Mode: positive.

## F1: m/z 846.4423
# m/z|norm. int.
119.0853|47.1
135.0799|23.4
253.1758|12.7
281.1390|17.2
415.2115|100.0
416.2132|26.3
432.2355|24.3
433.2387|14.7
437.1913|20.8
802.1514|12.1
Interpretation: Tentative composition C48H64NO12+. This ion alone may not settle the call. (p = 0.68). Retention 5.2 min.
Peak assignments: m/z 437.1913 C33H25O+ | m/z 432.2355 C24H34NO6+ | m/z 415.2115 C24H31O6+ | m/z 281.1390 C15H21O5+ | m/z 135.0799 C9H11O+ | m/z 119.0853 C9H11+

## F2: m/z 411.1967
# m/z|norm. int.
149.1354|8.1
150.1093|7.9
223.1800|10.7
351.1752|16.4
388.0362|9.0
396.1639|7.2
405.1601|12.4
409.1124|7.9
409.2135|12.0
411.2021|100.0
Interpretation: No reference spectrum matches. No formula scored well. Precursor loses C2H4O2 to 351.1752. Retention 5.3 min.

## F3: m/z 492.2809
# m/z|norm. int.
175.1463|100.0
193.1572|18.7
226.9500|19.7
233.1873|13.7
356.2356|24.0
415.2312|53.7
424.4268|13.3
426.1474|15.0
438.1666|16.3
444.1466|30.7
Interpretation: Tentative composition C23H42NO10+. A better scan would help confirm this. Much of the strong signal is not assigned to this ion. Retention 5.4 min.

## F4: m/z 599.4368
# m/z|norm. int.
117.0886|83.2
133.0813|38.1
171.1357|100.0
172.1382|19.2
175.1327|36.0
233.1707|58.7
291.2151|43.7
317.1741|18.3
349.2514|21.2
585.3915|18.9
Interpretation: The ion is C30H63O11+. A better scan would help confirm this. Much of the strong signal is not assigned to this ion. Retention 5.0 min.

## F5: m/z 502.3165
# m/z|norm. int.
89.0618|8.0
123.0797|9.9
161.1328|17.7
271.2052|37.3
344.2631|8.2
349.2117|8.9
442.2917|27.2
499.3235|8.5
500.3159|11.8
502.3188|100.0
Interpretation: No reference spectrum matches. No formula scored well. Fragments with one fitting formula: 161.1328 C12H17+. Retention 4.5 min.

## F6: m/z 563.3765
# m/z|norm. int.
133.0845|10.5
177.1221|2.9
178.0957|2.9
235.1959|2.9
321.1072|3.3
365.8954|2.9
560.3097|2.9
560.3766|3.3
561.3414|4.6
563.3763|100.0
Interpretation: The ion is C27H56NaO10+. This ion alone may not settle the call. Retention 4.7 min.

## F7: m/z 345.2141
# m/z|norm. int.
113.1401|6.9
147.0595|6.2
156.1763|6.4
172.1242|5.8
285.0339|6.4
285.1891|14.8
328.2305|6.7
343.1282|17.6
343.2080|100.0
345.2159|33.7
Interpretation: Tentative composition C15H29N4O5+. This spectrum alone may not be enough to confirm it. Much of the strong signal is not assigned to this ion. Retention 4.8 min.

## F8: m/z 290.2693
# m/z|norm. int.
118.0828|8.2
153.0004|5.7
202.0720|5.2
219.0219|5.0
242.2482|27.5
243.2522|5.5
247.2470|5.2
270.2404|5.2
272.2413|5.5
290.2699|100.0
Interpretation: Tentative composition C16H36NO3+. Retention 4.9 min.

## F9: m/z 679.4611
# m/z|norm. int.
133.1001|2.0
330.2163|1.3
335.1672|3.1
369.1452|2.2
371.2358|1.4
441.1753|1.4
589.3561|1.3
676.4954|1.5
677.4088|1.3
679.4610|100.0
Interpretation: Tentative composition C33H68NaO12+. This ion alone may not settle the call. Retention 5.3 min.

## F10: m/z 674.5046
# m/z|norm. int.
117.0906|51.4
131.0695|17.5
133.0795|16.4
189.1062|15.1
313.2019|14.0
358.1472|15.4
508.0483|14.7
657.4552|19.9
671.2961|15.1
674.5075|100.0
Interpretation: The ion is C33H72NO12+. A better scan would help confirm this. Retention 5.3 min.

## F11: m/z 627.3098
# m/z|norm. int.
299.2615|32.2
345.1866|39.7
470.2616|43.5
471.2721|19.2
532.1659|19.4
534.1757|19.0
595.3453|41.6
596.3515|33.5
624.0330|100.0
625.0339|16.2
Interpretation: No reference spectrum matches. No formula scored well. Retention 4.8 min.

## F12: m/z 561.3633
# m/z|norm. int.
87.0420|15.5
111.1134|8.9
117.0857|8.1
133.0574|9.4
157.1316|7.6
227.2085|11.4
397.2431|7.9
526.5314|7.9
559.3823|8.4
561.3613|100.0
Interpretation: Tentative composition C27H54NaO10+. This ion alone may not settle the call. Retention 4.8 min.

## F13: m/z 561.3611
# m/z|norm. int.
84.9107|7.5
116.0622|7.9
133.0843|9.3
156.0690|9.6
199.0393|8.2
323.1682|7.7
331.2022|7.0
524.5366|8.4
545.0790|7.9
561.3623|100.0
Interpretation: Tentative composition C27H54NaO10+. This ion alone may not settle the call. Retention 4.8 min.

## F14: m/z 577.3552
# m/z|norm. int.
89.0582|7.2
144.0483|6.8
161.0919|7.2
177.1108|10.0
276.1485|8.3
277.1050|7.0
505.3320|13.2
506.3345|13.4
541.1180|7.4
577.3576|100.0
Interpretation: Tentative composition C27H54NaO11+. This ion alone may not settle the call. Retention 4.7 min.

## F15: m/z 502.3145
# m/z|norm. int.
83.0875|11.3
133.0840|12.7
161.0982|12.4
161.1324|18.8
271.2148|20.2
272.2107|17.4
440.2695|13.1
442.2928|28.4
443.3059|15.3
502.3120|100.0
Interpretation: Tentative composition C27H45NNaO6+. A better scan would help confirm this. Retention 4.5 min.

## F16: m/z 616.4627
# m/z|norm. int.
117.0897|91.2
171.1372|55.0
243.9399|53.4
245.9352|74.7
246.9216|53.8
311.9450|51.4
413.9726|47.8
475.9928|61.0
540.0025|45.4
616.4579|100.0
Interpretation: Tentative composition C30H66NO11+. A better scan would help confirm this. Much of the strong signal is not assigned to this ion. Retention 5.0 min.

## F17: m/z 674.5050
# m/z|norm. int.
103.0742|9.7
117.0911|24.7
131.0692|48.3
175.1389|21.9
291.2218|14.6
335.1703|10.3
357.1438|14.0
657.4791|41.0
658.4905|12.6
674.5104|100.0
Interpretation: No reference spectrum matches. No formula scored well. Precursor loses NH3 to 657.4791. Fragments with one fitting formula: 117.0911 C6H13O2+. Retention 5.3 min.

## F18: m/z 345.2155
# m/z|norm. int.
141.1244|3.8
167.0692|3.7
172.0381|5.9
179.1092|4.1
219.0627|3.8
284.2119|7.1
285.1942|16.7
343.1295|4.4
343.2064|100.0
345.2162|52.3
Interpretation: Tentative composition C20H29N2O3+. A better scan would help confirm this. Much of the strong signal is not assigned to this ion. Retention 4.8 min.

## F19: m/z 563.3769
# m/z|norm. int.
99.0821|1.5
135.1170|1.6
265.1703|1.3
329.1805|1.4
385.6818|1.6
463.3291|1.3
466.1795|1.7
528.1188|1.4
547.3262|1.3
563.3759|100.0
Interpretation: Tentative composition C27H56NaO10+. This ion alone may not settle the call. Retention 4.7 min.

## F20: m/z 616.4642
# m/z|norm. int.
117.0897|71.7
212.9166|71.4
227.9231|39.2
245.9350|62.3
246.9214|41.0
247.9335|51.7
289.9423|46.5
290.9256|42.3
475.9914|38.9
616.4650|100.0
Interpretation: Tentative composition C30H66NO11+. A better scan would help confirm this. Much of the strong signal is not assigned to this ion. Retention 5.0 min.

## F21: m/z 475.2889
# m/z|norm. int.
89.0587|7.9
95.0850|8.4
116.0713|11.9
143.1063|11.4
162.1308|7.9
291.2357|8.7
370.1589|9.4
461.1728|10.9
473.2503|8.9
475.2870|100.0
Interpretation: Tentative composition C28H43O4S+. A better scan would help confirm this. Retention 4.7 min.

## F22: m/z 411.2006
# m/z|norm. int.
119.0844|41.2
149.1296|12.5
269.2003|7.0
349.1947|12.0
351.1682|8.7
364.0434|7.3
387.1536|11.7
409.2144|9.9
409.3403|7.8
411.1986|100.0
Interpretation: Tentative composition C19H32NaO8+. A better scan would help confirm this. Retention 5.2 min.

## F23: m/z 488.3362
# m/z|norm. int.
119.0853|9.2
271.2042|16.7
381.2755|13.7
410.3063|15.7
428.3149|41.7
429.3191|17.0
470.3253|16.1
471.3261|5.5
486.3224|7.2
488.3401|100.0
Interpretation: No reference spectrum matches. No formula scored well. Precursor loses H2O to 470.3253, C2H4O2 to 428.3149. Fragments with one fitting formula: 119.0853 C9H11+. Retention 4.4 min.

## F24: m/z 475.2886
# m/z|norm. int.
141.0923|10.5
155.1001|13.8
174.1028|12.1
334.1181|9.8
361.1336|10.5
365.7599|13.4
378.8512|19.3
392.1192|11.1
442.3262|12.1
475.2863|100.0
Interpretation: Tentative composition C28H43O4S+. A better scan would help confirm this. Retention 4.7 min.

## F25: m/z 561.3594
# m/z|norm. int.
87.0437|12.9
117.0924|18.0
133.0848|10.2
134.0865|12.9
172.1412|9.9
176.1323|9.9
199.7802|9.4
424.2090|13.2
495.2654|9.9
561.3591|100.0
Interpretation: Tentative composition C27H54NaO10+. This ion alone may not settle the call. Retention 4.8 min.

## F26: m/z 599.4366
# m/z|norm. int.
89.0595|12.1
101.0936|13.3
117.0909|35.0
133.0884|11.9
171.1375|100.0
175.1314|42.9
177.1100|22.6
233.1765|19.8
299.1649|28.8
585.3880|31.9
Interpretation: Tentative composition C30H63O11+. (p = 0.60). Retention 5.0 min.
Structure candidates for C30H62O11 [M+H]+, most likely first: PPG (10), CC(O)COC(C)COC(C)COC(C)COC(C)COC(C)COC(C)COC(C)COC(C)COC(C)CO 0.21 | CC(O)COC(C)COC(C)COC(C)COC(C)COCC(C)OCC(C)OCC(C)OCC(C)OCC(C)O 0.07 | CCCCCCCCCCOCCOCCOCCOCCOCCOCCOCCOCCOCCOCCO 0.03 | not listed 0.69
Peak assignments: m/z 299.1649 C19H23O3+ | m/z 175.1314 C9H19O3+ | m/z 171.1375 C10H19O2+ | m/z 117.0909 C6H13O2+ | m/z 89.0595 C4H9O2+

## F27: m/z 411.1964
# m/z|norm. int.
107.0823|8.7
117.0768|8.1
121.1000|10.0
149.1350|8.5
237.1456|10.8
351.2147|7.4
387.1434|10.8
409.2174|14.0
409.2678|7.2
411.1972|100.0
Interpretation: Tentative composition C19H32NaO8+. A better scan would help confirm this. Retention 5.2 min.

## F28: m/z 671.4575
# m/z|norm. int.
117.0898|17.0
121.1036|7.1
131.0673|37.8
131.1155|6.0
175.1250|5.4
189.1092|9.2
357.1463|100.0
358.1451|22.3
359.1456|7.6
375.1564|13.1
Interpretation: Tentative composition C33H67O13+. This ion alone may not settle the call. Retention 5.3 min.

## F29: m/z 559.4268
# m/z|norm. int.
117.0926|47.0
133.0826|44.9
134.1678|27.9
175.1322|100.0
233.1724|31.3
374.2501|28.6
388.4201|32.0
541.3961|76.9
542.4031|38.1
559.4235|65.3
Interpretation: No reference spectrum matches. No formula scored well. Retention 4.7 min.

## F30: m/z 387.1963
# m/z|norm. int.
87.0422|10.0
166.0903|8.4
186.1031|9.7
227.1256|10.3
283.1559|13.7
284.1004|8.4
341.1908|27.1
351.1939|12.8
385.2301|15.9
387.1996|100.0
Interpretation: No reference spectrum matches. No formula scored well. Precursor loses CH2O2 to 341.1908. Retention 4.6 min.

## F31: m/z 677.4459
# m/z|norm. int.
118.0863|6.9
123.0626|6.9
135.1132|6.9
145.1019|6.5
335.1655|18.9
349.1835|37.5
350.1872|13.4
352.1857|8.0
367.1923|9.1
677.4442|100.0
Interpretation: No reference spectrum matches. No formula scored well. Fragments with one fitting formula: 118.0863 C5H12NO2+. Retention 5.4 min.

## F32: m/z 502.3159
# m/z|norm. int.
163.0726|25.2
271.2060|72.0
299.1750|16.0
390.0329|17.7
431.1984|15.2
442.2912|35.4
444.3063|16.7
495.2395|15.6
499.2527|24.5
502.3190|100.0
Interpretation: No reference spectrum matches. No formula scored well. Retention 4.5 min.

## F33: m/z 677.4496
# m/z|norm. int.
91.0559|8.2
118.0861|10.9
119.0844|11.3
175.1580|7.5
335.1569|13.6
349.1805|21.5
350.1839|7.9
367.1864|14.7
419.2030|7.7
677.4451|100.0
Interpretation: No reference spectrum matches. No formula scored well. Fragments with one fitting formula: 118.0861 C5H12NO2+. Retention 5.5 min.

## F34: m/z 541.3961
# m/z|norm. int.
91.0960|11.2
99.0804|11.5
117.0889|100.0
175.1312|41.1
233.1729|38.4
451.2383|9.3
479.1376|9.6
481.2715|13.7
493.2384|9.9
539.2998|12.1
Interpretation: The ion is C27H57O10+. Much of the strong signal is not assigned to this ion. Retention 4.7 min.

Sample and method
Source: Homo sapiens
Acquired on: maXis
Study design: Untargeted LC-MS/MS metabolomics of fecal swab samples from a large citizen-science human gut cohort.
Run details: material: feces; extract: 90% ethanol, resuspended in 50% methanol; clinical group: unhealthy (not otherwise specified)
Title: AmericanGut3K dataset
Keywords: Fecal
MassIVE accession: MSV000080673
